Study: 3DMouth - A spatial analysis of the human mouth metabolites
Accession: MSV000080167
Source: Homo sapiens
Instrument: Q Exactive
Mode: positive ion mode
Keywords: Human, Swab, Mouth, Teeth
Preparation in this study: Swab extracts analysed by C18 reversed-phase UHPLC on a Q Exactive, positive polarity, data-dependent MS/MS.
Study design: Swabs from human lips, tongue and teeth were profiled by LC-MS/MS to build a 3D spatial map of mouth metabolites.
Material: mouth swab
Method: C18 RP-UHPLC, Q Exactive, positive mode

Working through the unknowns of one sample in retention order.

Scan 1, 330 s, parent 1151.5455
1151.5441=999 C52H88NaO26+ precursor;1007.4915=6;721.3251=18;720.3636=5 C34H56O16+•;592.1845=6;217.1094=5 C10H17O5+;173.0824=5 C8H13O4+;155.0704=33
ID: Tentative composition C52H88NaO26+. This ion alone may not settle the call. (p = 0.77)

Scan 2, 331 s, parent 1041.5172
433.2063=88 C20H33O10+;389.1801=81 C18H29O9+;261.1328=75 C12H21O6+;217.1069=283 C10H17O5+;199.0995=48;173.0808=343 C8H13O4+;156.0759=85;155.0702=999;137.0615=46;129.0547=57 C6H9O3+;127.0771=49;111.0443=157 C6H7O2+;89.0602=79 C4H9O2+;83.0497=65 C5H7O+
ID: Tentative composition C48H81O24+. This ion alone may not settle the call. (p = 0.70)

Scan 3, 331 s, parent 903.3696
903.3610=999 C40H64KO20+ precursor;822.4003=16;821.3778=45;433.2135=25 C26H34KO3+;389.1859=22 C24H30KO2+;273.0687=23;251.0841=24 C15H16KO+;217.1073=90 C10H17O5+;173.0810=88 C8H13O4+;156.0755=25;155.0702=303;111.0444=44 C6H7O2+;85.0765=44;83.0505=19 C5H7O+
ID: Tentative composition C40H64KO20+. This ion alone may not settle the call. (p = 0.64)

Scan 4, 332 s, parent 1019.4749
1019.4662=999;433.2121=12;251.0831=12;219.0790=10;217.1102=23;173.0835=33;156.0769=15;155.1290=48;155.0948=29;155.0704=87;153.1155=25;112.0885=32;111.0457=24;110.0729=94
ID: Formula: undetermined. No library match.

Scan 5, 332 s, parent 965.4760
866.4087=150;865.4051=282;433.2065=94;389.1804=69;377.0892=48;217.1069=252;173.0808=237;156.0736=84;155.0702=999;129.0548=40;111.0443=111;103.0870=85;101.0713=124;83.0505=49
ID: By mass alone: 103.0870 C4H11N2O+, 101.0713 C4H9N2O+. Formula: undetermined. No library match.

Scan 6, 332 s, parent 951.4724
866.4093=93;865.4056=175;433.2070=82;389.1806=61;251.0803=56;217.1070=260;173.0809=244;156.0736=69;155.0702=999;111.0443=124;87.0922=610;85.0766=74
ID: By mass alone: 87.0922 C4H11N2+, 85.0766 C4H9N2+. Formula: undetermined. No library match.

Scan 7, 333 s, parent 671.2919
671.2879=999 C30H48NaO15+ precursor;433.2061=13;316.1566=7;261.1330=9;217.1068=31;208.1018=19;173.0810=35 C8H13O4+;156.0758=15;155.0702=135;129.0562=11 C6H9O3+;111.0457=29;103.0769=7 C5H11O2+;89.0612=12 C4H9O2+;83.0498=12 C5H7O+
ID: Ion C30H48NaO15+, likely [M+Na]+ of C30H48O15; structure open. This ion alone may not settle the call. (p = 0.84)

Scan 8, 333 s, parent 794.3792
778.3564=120;777.3534=240 C36H57O18+ (loss of NH3);433.2078=57 C20H33O10+;389.1808=170 C18H29O9+;345.1545=72 C16H25O8+;218.1107=44;217.1069=301 C10H17O5+;174.0844=46;173.0809=540 C8H13O4+;156.0737=90;155.0703=999;129.0551=52 C6H9O3+;111.0444=155 C6H7O2+;83.0505=64 C5H7O+
ID: Tentative composition C36H60NO18+. (p = 0.56)

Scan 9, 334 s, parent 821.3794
821.3797=116 C38H61O19+ precursor;433.2064=101 C20H33O10+;389.1801=106 C18H29O9+;217.1069=329 C10H17O5+;173.0808=317 C8H13O4+;156.0734=83;155.0702=999;111.0443=162 C6H7O2+;83.0497=60 C5H7O+
ID: Tentative composition C38H61O19+. (p = 0.58).
Candidates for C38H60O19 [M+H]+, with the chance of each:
- O=C1CCCCC(=O)OCCOCCOC(=O)CCCCC(=O)OCCOC(=O)CCCCC(=O)OCCOCCOC(=O)CCCCC(=O)OCCOCCO1 (in silico): 18%
- none of these: 82%

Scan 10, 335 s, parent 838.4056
822.3824=127;821.3793=257 C38H61O19+ (loss of NH3);433.2065=136 C20H33O10+;389.1801=114 C18H29O9+;217.1069=357 C10H17O5+;199.0963=46 C10H15O4+;173.0808=351 C8H13O4+;156.0735=78;155.0702=999;129.0911=72 C7H13O2+;129.0547=46 C6H9O3+;111.0443=141 C6H7O2+;83.0497=51 C5H7O+
ID: Ion C38H64NO19+, likely [M+NH4]+ of C38H60O19; structure open. (p = 0.89)

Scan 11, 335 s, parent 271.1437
271.1435=40 C16H19N2O2+ precursor;149.0709=222 C8H9N2O+;124.0839=102;123.0806=999 C8H11O+
ID: Ion C16H19N2O2+, likely [M+H]+ of C16H18N2O2; structure open. (p = 0.80)

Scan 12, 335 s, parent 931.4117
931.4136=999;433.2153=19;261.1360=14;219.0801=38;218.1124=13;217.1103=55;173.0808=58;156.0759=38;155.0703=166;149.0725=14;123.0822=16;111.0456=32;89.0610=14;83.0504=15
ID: By mass alone: 89.0610 C4H9O2+, 83.0504 C5H7O+. Formula: undetermined. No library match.

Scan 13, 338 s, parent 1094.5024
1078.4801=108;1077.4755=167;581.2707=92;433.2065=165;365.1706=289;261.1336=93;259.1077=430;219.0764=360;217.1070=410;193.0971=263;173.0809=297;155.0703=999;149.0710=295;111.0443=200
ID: Mass differences fit NH3 to 1077.4755. Formula: undetermined. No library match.

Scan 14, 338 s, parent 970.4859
910.4347=62 C41H68NO21+ (loss of C3H8O);909.4312=91 C42H69O21+ (loss of C2H7NO);865.4064=42 C40H65O20+;649.3069=43 C30H49O15+;433.2068=107 C20H33O10+;389.1799=67 C18H29O9+;261.1331=85 C12H21O6+;217.1069=253 C10H17O5+;173.0808=239 C8H13O4+;156.0734=84;155.0702=999;111.0443=151 C6H7O2+;83.0497=49 C5H7O+
ID: Tentative composition C44H76NO22+. (p = 0.70)

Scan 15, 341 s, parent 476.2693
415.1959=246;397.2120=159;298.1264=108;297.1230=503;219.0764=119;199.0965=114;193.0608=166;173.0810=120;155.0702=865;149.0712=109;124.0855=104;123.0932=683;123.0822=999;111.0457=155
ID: By mass alone: 123.0932 C7H11N2+. Formula: undetermined. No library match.

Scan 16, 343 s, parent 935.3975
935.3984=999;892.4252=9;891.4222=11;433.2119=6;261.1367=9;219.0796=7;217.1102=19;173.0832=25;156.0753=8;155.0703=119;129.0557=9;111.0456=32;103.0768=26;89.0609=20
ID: By mass alone: 129.0557 C6H9O3+, 111.0456 C6H7O2+, 103.0768 C5H11O2+, 89.0609 C4H9O2+. Often a marker: 89.0609 (polyethylene glycol unit); isomers are possible. Formula: undetermined. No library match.

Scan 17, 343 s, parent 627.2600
627.2615=999 C28H44NaO14+ precursor;620.3046=40;261.1323=26;219.0796=21;217.1104=76;208.1049=49;173.0808=95 C8H13O4+;155.0702=265;129.0564=23;111.0444=77 C6H7O2+;103.0758=109 C5H11O2+;100.0535=25;89.0602=51 C4H9O2+;83.0506=25 C5H7O+
ID: Tentative composition C28H44NaO14+. This ion alone may not settle the call. (p = 0.53)

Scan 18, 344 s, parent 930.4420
633.3097=79;433.2063=183;417.2110=97;389.1811=82 C18H29O9+;281.1183=77 C18H17O3+;261.1335=92 C12H21O6+;219.0762=414 C11H11N2O3+;217.1104=473 C13H15NO2+•;173.0808=479 C8H13O4+;156.0759=97;155.0701=999;129.0547=112 C6H9O3+;111.0456=232;89.0602=77 C4H9O2+
ID: Tentative composition C43H68N3O19+. (p = 0.68)

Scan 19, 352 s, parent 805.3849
805.3837=105 C38H61O18+ precursor;433.2071=48 C20H33O10+;389.1802=121 C18H29O9+;345.1540=71 C16H25O8+;227.1276=44 C12H19O4+;217.1069=339 C10H17O5+;174.0840=51;173.0808=563 C8H13O4+;156.0735=89;155.0702=999;129.0547=120 C6H9O3+;111.0443=252 C6H7O2+;101.0601=69 C5H9O2+;83.0497=79 C5H7O+
ID: Ion C38H61O18+, likely [M+H]+ of C38H60O18; structure open. (p = 0.71)

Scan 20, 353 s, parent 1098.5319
1082.5088=47 C49H80NO25+ (loss of CH4);1081.5048=66 C50H81O25+ (loss of NH3);433.2064=58 C20H33O10+;389.1801=49 C18H29O9+;217.1068=245 C10H17O5+;173.0807=231 C8H13O4+;156.0734=77;155.0701=999;111.0443=150 C6H7O2+;83.0496=56 C5H7O+
ID: Ion C50H84NO25+, likely [M+NH4]+ of C50H80O25; structure open. (p = 0.75)

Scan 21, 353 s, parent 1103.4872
1103.4873=999 C52H79O25+ precursor;671.2883=7 C32H47O15+;455.1886=5 C29H27O5+;156.0758=9;155.0702=24
ID: Tentative composition C52H79O25+. This scan alone may not settle the call. (p = 0.73).
Candidates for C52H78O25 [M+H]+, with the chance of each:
- COCC1OC(OC2C(COCc3ccccc3)OC(C)C(OC)C2OC)C(OC)C(OC)C1OC1OC(CO)C(OC2OC(CO)C(OC3OC4COC(c5ccccc5)OC4C(O)C3O)C(O)C2O)C(OC)C1OC: 11%
- none of these: 89%

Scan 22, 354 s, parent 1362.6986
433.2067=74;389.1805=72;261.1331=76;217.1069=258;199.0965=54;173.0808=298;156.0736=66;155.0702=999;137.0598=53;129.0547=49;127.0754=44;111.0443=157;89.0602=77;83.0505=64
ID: By mass alone: 89.0602 C4H9O2+, 83.0505 C5H7O+. Formula: undetermined. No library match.

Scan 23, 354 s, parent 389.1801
389.1801=338 C18H29O9+ precursor;345.1541=48 C16H25O8+ (loss of C2H4O);217.1068=172 C10H17O5+;173.0807=313 C8H13O4+;156.0734=100;155.0702=999;149.0233=109 C8H5O3+;129.0546=62 C6H9O3+;127.0754=55 C7H11O2+;111.0443=156 C6H7O2+;83.0496=83 C5H7O+
ID: Tentatively 1,4,7,14,17-pentaoxacyclotricosane-8,13,18,23-tetrone, O=C1CCCCC(=O)OCCOC(=O)CCCCC(=O)OCCOCCO1 (C18H28O9, [M+H]+). (p = 0.65).
Candidates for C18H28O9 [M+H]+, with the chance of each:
- 1,4,7,14,17-pentaoxacyclotricosane-8,13,18,23-tetrone, O=C1CCCCC(=O)OCCOC(=O)CCCCC(=O)OCCOCCO1: 65%
- none of these: 35%

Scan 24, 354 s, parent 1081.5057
1081.5044=42 C50H81O25+ precursor;433.2064=68 C20H33O10+;389.1800=53 C18H29O9+;217.1068=238 C10H17O5+;173.0807=220 C8H13O4+;156.0734=79;155.0701=999;127.0754=48 C7H11O2+;111.0443=172 C6H7O2+;83.0496=74 C5H7O+
ID: Tentative composition C50H81O25+. (p = 0.56)

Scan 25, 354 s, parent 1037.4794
1037.4792=44 C48H77O24+ precursor;433.2064=80 C20H33O10+;389.1801=85 C18H29O9+;217.1068=291 C10H17O5+;173.0807=291 C8H13O4+;156.0734=82;155.0701=999;127.0754=45 C7H11O2+;111.0443=176 C6H7O2+;83.0496=69 C5H7O+
ID: Ion C48H77O24+, likely [M+H]+ of C48H76O24; structure open. (p = 0.77)

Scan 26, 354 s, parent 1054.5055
1038.4819=71 C47H76NO24+ (loss of CH4);1037.4789=98 C48H77O24+ (loss of NH3);433.2065=75 C20H33O10+;389.1800=81 C18H29O9+;217.1068=284 C10H17O5+;173.0807=305 C8H13O4+;156.0734=83;155.0701=999;129.0546=40 C6H9O3+;127.0754=41 C7H11O2+;111.0443=154 C6H7O2+;83.0496=58 C5H7O+
ID: Tentative composition C48H80NO24+. (p = 0.69)

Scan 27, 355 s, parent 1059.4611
1059.4606=999 C48H76NaO24+ precursor;843.3782=6 C33H63O24+;817.3536=9;697.3180=6;671.2865=11 C30H48NaO15+;627.2642=7;601.2457=10 C26H42NaO14+;455.1863=8;411.1695=6;385.1540=6;173.0834=9;156.0758=7;155.0703=36;111.0457=6
ID: Ion C48H76NaO24+, likely [M+Na]+ of C48H76O24; structure open. This ion alone may not settle the call. (p = 0.72)

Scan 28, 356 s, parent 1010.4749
994.4554=76 C45H72NO23+ (loss of CH4);993.4529=117 C46H73O23+ (loss of NH3);605.2791=43 C28H45O14+;433.2066=60 C20H33O10+;389.1801=130 C18H29O9+;345.1537=48 C16H25O8+;217.1069=314 C10H17O5+;173.0808=431 C8H13O4+;156.0736=88;155.0702=999;129.0547=54 C6H9O3+;111.0443=154 C6H7O2+;103.0757=45 C5H11O2+;83.0497=57 C5H7O+
ID: Tentative composition C46H76NO23+. (p = 0.58)

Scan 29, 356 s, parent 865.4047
865.4043=85 C40H65O20+ precursor;433.2065=94 C20H33O10+;389.1803=72 C18H29O9+;217.1069=256 C10H17O5+;173.0808=241 C8H13O4+;156.0735=84;155.0702=999;129.0547=48 C6H9O3+;127.0754=51 C7H11O2+;111.0443=135 C6H7O2+;83.0497=59 C5H7O+
ID: Tentative composition C40H65O20+. (p = 0.81)
